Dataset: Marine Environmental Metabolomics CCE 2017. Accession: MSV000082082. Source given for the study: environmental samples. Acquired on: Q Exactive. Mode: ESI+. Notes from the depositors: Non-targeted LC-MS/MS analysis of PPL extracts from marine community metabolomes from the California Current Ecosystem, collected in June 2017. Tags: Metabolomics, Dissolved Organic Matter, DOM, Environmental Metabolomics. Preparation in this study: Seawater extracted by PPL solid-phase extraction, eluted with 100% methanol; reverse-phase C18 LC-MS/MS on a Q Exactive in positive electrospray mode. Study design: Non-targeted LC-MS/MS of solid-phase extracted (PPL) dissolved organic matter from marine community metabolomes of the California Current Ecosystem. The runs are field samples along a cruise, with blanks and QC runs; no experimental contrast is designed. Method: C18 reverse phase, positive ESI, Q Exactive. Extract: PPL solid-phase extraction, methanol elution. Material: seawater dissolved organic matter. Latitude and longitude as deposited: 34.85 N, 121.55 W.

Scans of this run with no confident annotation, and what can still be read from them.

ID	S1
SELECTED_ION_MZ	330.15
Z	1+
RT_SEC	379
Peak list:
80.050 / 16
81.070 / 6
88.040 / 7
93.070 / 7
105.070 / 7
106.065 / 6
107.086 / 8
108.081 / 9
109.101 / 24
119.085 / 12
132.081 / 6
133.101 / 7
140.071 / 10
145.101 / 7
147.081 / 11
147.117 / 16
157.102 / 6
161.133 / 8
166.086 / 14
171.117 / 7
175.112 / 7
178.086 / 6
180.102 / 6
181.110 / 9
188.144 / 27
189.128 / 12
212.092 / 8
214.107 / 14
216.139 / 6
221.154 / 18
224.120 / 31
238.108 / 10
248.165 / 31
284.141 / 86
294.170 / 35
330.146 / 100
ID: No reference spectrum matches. No formula scored well. Low-mass fragments fit 171.117 C13H15+, 161.133 C12H17+, 157.102 C12H13+, 147.117 C11H15+, 140.071 C7H10NO2+, 133.101 C10H13+, 132.081 C9H10N+, 119.085 C9H11+, 109.101 C8H13+, 108.081 C7H10N+, 107.086 C8H11+, 106.065 C7H8N+, 105.070 C8H9+, 93.070 C7H9+, 88.040 C3H6NO2+, 81.070 C6H9+, 80.050 C5H6N+.

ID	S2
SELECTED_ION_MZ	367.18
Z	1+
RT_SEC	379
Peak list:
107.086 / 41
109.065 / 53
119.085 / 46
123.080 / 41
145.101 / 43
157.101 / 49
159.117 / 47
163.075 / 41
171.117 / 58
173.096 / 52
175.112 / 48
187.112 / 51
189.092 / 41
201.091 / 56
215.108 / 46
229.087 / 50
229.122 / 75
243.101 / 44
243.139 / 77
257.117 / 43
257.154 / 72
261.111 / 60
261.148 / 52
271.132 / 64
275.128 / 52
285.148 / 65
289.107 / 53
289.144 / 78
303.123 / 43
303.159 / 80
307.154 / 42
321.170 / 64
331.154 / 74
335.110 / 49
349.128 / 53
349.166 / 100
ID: Probably not a sample metabolite as such: calcium adduct ion, CaC18H31O5+.

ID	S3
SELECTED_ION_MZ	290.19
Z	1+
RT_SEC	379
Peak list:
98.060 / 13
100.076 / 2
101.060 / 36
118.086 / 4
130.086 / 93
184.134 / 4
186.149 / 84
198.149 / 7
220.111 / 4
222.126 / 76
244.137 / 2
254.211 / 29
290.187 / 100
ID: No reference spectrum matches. No formula scored well. Low-mass fragments fit 130.086 C6H12NO2+, 101.060 C5H9O2+, 98.060 C5H8NO+.

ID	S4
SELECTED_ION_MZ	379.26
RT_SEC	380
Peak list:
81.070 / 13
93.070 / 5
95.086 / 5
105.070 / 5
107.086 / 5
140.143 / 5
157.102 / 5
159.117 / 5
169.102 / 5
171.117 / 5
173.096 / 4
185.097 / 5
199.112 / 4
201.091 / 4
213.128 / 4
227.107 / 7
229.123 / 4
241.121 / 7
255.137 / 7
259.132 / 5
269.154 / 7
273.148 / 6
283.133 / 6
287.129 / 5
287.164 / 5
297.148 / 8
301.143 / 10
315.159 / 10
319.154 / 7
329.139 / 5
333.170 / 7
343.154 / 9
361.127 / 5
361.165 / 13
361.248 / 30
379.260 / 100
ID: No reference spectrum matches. No formula scored well. Low-mass fragments fit 171.117 C13H15+, 169.102 C13H13+, 159.117 C12H15+, 157.102 C12H13+, 140.143 C9H18N+, 107.086 C8H11+, 105.070 C8H9+, 95.086 C7H11+, 93.070 C7H9+, 81.070 C6H9+.

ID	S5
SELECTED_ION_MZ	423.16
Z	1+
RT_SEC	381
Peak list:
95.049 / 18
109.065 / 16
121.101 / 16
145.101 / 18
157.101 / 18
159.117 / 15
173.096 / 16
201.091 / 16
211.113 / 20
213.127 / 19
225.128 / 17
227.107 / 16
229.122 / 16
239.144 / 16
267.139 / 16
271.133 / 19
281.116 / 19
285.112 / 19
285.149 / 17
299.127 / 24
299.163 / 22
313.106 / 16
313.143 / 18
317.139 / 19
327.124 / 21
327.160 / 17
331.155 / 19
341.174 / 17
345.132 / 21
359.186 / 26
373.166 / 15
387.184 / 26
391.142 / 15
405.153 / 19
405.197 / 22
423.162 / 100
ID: Probably not a sample metabolite as such: calcium adduct ion, CaC16H33NO7S+. This scan alone may not settle the call.

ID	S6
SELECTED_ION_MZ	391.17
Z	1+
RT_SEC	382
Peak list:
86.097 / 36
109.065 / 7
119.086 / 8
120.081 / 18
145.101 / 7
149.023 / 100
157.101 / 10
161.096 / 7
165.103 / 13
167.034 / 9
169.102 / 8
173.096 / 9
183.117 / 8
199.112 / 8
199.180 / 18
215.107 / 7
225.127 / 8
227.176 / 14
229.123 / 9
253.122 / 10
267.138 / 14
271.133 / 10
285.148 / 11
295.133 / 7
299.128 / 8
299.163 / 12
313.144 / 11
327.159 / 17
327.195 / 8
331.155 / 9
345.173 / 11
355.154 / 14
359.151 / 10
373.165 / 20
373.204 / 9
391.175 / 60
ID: Probably not a sample metabolite as such: calcium adduct ion, CaC16H33NO5S+.

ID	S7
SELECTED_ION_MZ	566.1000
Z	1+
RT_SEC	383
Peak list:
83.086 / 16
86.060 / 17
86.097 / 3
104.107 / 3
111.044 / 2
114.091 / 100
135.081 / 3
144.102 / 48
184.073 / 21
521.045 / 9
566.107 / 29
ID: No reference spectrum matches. No formula scored well. Low-mass fragments fit 144.102 C7H14NO2+, 114.091 C6H12NO+, 86.060 C4H8NO+, 83.086 C6H11+.

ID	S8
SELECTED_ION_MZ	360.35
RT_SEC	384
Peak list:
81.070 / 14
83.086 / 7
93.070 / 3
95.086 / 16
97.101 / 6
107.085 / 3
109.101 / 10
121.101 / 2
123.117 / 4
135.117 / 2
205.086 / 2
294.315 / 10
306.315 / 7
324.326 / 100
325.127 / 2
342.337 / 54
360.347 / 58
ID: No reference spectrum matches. No formula scored well. Low-mass fragments fit 109.101 C8H13+, 97.101 C7H13+, 95.086 C7H11+, 83.086 C6H11+, 81.070 C6H9+.
